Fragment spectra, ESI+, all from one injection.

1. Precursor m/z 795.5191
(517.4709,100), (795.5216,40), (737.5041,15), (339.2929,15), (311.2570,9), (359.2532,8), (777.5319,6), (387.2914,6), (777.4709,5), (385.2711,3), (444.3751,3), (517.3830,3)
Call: Ion formula C44H76O10P+; adduct and structure open. A better scan would help confirm this. RT 4.9 min.

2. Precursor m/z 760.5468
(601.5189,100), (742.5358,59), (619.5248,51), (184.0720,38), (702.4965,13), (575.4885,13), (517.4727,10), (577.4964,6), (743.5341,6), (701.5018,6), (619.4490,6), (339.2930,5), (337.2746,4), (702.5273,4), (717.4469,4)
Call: Neutral losses: H2O to 742.5358, C2H8NO4P to 619.5248. No formula scored well. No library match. RT 5.0 min.

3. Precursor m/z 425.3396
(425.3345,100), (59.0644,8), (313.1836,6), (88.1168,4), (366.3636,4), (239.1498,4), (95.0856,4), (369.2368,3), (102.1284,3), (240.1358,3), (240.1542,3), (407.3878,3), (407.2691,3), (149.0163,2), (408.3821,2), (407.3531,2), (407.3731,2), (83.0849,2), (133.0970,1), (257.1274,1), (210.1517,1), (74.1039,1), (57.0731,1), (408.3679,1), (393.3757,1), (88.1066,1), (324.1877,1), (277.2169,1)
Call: By mass alone: 133.0970 C5H13N2O2+, 102.1284 C6H16N+, 95.0856 C7H11+, 83.0849 C6H11+. No formula scored well. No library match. RT 5.0 min.

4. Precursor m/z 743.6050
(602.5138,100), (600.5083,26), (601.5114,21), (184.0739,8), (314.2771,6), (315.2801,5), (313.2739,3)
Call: Likely the lipid SM 37:2;O2 (C42H83N2O6P, [M+H]+). A better scan would help confirm this. RT 6.3 min.

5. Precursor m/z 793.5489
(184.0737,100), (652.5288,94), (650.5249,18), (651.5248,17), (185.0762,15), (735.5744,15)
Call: Neutral losses: C2H8NO4P to 652.5288. Tentative composition C44H78N2O8P+. Another ion of the same compound would help confirm this. RT 6.3 min.

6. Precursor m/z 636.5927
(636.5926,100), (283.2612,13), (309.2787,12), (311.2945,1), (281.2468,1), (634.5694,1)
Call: Likely formula C40H78NO4 ([M]+, ion C40H78NO4+). RT 6.4 min.

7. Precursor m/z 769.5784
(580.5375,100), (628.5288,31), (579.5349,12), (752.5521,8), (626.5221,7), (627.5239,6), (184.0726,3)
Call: Tentative composition C40H83NO10P+. What was isolated is the M+1 isotope of that ion. RT 6.4 min.

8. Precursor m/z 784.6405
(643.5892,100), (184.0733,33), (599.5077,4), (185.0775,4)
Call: Tentatively the lipid SM 40:3;O2 (C45H87N2O6P, [M+H]+). What was isolated is the M+1 isotope of that ion. RT 6.7 min.

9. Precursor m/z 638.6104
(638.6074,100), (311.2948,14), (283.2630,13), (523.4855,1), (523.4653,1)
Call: Tentative composition C40H80NO4+. Likely class: Fatty Acyls. RT 6.8 min.

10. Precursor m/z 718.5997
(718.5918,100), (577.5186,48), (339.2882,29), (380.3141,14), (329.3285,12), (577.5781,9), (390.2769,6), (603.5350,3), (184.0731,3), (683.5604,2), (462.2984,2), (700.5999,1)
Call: Tentative formulas, best first: C44H80NO6+, score 0.70. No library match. RT 7.1 min.

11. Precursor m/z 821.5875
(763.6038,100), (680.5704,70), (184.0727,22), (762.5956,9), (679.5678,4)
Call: Neutral losses: C2H8NO4P to 680.5704. Tentative composition C47H83NO8P+. What was isolated is the M+1 isotope of that ion. RT 7.1 min.

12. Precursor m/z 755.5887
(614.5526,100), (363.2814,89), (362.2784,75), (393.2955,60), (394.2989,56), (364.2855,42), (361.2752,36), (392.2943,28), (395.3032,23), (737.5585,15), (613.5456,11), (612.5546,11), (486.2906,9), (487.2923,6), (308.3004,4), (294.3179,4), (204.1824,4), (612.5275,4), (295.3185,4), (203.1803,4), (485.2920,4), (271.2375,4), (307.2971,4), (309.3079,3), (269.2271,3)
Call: Tentative formulas, best first: C41H79N4O8+, score 0.12. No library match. RT 7.2 min.

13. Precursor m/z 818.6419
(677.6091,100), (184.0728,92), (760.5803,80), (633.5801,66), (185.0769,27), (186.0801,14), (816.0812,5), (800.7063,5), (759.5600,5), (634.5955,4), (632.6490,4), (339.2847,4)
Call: Tentative composition C47H90NNaO6P+. Another ion of the same compound would help confirm this. RT 7.8 min.

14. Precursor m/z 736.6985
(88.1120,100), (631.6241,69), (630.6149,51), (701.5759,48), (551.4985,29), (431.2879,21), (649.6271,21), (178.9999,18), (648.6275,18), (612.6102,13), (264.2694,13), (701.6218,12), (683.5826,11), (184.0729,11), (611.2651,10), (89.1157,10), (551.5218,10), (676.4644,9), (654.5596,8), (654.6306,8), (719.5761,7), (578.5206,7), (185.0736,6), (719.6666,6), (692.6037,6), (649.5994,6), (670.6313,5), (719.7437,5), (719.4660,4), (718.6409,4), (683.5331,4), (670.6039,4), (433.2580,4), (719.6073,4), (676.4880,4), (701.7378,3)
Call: Tentative composition C50H90NO2+. RT 8.5 min.

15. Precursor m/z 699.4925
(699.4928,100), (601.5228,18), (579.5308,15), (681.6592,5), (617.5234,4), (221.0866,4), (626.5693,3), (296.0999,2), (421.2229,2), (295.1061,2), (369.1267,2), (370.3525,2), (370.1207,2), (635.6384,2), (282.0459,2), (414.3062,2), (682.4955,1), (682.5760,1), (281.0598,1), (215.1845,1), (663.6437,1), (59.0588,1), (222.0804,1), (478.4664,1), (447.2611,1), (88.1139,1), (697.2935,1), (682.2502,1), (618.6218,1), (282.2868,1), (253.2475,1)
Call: Ion formula C37H73NaO8P+; adduct and structure open. A better scan would help confirm this. RT 8.7 min.

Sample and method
Source: Mus musculus
Study design: Macrophages from wild type and RAGE knockout mice were left untreated or exposed to BSA control, palmitate plus oleate, or conditioned media from adipocytes treated with BSA or palmitate plus oleate. The study examines how fatty acids and genotype affect macrophage lipid levels, with 4 replicates per group.
This injection: material: macrophages; treatment: adipocyte conditioned medium, palmitate + oleate; genotype: RAGE knockout; method: QTOF positive mode
Data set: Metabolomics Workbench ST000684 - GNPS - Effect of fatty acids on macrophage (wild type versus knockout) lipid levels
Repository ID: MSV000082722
